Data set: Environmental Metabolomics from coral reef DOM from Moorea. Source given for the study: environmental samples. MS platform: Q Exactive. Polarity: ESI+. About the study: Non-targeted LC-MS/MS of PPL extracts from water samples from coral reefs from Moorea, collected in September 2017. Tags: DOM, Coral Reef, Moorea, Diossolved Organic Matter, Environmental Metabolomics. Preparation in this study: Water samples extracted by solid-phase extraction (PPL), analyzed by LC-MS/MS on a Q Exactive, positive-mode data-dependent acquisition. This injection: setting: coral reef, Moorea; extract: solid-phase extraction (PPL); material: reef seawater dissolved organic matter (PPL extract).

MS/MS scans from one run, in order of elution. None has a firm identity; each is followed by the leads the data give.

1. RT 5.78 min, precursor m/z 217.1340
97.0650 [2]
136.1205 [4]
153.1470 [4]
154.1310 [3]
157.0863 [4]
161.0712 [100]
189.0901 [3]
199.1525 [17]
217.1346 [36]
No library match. No formula scored well.

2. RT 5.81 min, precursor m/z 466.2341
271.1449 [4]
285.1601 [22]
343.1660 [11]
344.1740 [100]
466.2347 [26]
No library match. No formula scored well.

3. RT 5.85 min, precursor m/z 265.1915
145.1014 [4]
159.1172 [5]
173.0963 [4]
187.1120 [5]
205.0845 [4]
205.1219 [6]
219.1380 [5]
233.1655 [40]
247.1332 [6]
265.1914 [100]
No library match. No formula scored well. By mass alone: 159.1172 C12H15+, 145.1014 C11H13+.

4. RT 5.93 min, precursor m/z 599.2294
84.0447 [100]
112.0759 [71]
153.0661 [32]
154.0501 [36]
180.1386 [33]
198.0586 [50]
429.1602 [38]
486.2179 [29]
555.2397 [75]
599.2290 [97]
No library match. No formula scored well. By mass alone: 154.0501 C7H8NO3+, 153.0661 C7H9N2O2+, 112.0759 C6H10NO+, 84.0447 C4H6NO+. Possible markers: 84.0447 (glutamate or glutamine fragment).

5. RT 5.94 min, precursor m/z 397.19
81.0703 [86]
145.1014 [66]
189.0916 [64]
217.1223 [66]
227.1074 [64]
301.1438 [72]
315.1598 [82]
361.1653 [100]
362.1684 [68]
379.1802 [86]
Reads as calcium adduct ion (CaC16H36NO5Cl+). Confidence 0.57.

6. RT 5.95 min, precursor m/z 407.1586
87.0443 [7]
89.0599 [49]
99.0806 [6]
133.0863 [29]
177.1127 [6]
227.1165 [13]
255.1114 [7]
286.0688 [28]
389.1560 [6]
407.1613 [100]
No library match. No formula scored well. By mass alone: 133.0863 C6H13O3+, 99.0806 C6H11O+, 89.0599 C4H9O2+, 87.0443 C4H7O2+. Possible markers: 133.0863 (polyethylene glycol unit), 89.0599 (polyethylene glycol unit).

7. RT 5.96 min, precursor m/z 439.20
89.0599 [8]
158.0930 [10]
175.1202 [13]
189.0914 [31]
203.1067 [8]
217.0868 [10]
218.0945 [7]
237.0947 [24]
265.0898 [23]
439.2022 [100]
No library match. No formula scored well. By mass alone: 158.0930 C6H12N3O2+, 89.0599 C4H9O2+. Possible markers: 89.0599 (polyethylene glycol unit).

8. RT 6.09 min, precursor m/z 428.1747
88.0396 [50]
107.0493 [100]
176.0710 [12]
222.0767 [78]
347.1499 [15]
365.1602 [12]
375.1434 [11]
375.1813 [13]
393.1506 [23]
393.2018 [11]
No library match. No formula scored well. By mass alone: 107.0493 C7H7O+, 88.0396 C3H6NO2+.

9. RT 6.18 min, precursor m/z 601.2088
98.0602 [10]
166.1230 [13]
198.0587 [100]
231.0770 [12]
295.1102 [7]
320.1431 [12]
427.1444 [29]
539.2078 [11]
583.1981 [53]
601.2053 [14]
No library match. No formula scored well. By mass alone: 166.1230 C10H16NO+, 98.0602 C5H8NO+.

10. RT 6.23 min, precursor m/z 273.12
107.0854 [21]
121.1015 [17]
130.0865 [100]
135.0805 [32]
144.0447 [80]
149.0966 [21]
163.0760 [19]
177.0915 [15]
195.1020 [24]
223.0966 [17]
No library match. No formula scored well. By mass alone: 149.0966 C10H13O+, 135.0805 C9H11O+, 130.0865 C6H12NO2+, 121.1015 C9H13+, 107.0854 C8H11+.

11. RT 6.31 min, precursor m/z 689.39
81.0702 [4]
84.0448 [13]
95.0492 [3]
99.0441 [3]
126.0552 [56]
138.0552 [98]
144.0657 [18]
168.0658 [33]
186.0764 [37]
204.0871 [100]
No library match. No formula scored well. By mass alone: 168.0658 C8H10NO3+, 144.0657 C6H10NO3+, 138.0552 C7H8NO2+, 126.0552 C6H8NO2+, 84.0448 C4H6NO+.

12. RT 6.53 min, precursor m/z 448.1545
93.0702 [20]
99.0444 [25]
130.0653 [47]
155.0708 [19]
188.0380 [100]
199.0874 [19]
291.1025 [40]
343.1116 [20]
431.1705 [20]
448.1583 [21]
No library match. No formula scored well. By mass alone: 155.0708 C8H11O3+, 130.0653 C9H8N+, 99.0444 C5H7O2+, 93.0702 C7H9+. Possible markers: 130.0653 (indole methylene).

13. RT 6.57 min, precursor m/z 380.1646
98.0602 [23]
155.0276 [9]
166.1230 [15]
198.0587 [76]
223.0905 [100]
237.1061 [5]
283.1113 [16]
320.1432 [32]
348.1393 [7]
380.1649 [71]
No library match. No formula scored well. By mass alone: 166.1230 C10H16NO+, 98.0602 C5H8NO+.

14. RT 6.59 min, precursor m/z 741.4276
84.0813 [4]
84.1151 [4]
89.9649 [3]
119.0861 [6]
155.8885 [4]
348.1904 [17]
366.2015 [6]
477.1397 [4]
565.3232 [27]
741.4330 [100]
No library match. No formula scored well. By mass alone: 119.0861 C9H11+, 84.0813 C5H10N+.

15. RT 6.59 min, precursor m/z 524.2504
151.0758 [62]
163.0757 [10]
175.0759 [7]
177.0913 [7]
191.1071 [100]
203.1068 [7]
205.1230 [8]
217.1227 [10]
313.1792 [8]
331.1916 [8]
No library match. No formula scored well.

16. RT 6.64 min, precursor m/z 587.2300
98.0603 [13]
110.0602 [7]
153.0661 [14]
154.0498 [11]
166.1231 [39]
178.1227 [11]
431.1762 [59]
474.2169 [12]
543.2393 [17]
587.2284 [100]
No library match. No formula scored well. By mass alone: 166.1231 C10H16NO+, 153.0661 C7H9N2O2+, 110.0602 C6H8NO+, 98.0603 C5H8NO+.

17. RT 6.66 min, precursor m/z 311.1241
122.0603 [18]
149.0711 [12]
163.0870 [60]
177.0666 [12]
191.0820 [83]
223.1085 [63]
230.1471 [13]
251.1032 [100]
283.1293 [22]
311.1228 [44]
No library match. No formula scored well. By mass alone: 122.0603 C7H8NO+.

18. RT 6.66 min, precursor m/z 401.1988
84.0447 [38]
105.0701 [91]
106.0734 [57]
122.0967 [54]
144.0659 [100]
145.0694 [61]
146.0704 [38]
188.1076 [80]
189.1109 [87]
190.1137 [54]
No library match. No formula scored well. By mass alone: 144.0659 C6H10NO3+, 122.0967 C8H12N+, 105.0701 C8H9+, 84.0447 C4H6NO+. Possible markers: 84.0447 (glutamate or glutamine fragment).

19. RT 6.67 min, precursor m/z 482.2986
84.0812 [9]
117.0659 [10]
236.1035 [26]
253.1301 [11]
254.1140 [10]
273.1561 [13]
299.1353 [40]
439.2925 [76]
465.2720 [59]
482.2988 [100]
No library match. No formula scored well. By mass alone: 117.0659 C4H9N2O2+, 84.0812 C5H10N+.

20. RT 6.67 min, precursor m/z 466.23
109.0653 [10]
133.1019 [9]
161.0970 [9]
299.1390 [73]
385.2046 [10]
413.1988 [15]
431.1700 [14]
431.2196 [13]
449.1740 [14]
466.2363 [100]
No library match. No formula scored well. By mass alone: 133.1019 C10H13+, 109.0653 C7H9O+.

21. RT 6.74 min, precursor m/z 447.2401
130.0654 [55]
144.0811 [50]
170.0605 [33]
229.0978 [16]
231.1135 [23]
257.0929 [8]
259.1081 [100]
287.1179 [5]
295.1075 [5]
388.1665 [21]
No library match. No formula scored well. By mass alone: 144.0811 C10H10N+, 130.0654 C9H8N+. Possible markers: 130.0654 (indole methylene).

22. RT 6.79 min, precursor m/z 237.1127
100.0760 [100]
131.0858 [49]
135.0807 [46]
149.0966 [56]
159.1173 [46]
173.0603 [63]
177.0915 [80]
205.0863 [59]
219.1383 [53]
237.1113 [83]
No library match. No formula scored well. By mass alone: 159.1173 C12H15+, 149.0966 C10H13O+, 135.0807 C9H11O+, 131.0858 C10H11+, 100.0760 C5H10NO+.

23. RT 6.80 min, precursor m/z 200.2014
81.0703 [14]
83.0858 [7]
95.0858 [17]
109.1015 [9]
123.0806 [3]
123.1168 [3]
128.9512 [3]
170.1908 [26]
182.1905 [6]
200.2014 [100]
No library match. No formula scored well. By mass alone: 170.1908 C11H24N+, 83.0858 C6H11+.

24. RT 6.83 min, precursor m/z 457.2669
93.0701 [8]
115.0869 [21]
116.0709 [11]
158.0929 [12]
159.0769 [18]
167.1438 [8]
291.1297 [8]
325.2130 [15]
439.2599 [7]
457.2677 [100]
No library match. No formula scored well. By mass alone: 167.1438 C11H19O+, 159.0769 C6H11N2O3+, 158.0929 C6H12N3O2+, 116.0709 C5H10NO2+, 115.0869 C5H11N2O+, 93.0701 C7H9+.

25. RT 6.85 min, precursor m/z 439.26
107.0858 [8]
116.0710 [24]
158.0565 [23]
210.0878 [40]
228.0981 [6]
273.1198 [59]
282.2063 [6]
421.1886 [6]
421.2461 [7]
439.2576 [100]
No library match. No formula scored well. By mass alone: 116.0710 C5H10NO2+, 107.0858 C8H11+.

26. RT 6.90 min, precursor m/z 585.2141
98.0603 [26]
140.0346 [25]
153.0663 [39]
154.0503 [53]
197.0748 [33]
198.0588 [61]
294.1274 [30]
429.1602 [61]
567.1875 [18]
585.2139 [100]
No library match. No formula scored well. By mass alone: 154.0503 C7H8NO3+, 153.0663 C7H9N2O2+, 140.0346 C6H6NO3+, 98.0603 C5H8NO+.

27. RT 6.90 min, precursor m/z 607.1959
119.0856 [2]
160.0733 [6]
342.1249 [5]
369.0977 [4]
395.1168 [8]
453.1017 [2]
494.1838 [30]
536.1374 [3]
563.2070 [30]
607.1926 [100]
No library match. No formula scored well. By mass alone: 119.0856 C9H11+.

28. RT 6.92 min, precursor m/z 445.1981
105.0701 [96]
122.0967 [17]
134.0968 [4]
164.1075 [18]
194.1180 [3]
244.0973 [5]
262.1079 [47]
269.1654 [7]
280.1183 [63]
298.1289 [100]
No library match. No formula scored well. By mass alone: 164.1075 C10H14NO+, 122.0967 C8H12N+, 105.0701 C8H9+.

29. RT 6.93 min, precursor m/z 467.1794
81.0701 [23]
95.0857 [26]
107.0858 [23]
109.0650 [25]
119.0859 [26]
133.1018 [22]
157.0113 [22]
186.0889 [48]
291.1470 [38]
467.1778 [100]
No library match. No formula scored well. By mass alone: 133.1018 C10H13+, 119.0859 C9H11+, 109.0650 C7H9O+, 107.0858 C8H11+, 95.0857 C7H11+, 81.0701 C6H9+.

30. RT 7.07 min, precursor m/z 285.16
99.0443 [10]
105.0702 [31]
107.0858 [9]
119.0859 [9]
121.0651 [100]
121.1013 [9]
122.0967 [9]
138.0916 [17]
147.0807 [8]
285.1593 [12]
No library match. No formula scored well. By mass alone: 138.0916 C8H12NO+, 122.0967 C8H12N+, 121.1013 C9H13+, 121.0651 C8H9O+, 119.0859 C9H11+, 107.0858 C8H11+, 105.0702 C8H9+, 99.0443 C5H7O2+.

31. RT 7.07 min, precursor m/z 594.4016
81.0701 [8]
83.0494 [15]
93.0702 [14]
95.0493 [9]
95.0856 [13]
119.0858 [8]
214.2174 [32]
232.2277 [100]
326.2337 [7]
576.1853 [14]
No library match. No formula scored well. By mass alone: 119.0858 C9H11+, 95.0856 C7H11+, 95.0493 C6H7O+, 93.0702 C7H9+, 83.0494 C5H7O+, 81.0701 C6H9+.

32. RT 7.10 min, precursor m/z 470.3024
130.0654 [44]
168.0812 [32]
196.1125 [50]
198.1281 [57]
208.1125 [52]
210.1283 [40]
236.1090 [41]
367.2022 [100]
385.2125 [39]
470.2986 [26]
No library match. No formula scored well. By mass alone: 130.0654 C9H8N+. Possible markers: 130.0654 (indole methylene).

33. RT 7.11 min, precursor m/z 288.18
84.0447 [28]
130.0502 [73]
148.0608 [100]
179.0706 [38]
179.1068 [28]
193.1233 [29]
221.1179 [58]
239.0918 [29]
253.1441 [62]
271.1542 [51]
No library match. No formula scored well. By mass alone: 148.0608 C5H10NO4+, 130.0502 C5H8NO3+, 84.0447 C4H6NO+. Possible markers: 84.0447 (glutamate or glutamine fragment).

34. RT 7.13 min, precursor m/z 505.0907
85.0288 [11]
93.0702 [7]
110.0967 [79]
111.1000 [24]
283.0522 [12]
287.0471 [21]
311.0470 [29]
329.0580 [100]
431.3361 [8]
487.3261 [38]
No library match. No formula scored well. By mass alone: 110.0967 C7H12N+, 93.0702 C7H9+, 85.0288 C4H5O2+.
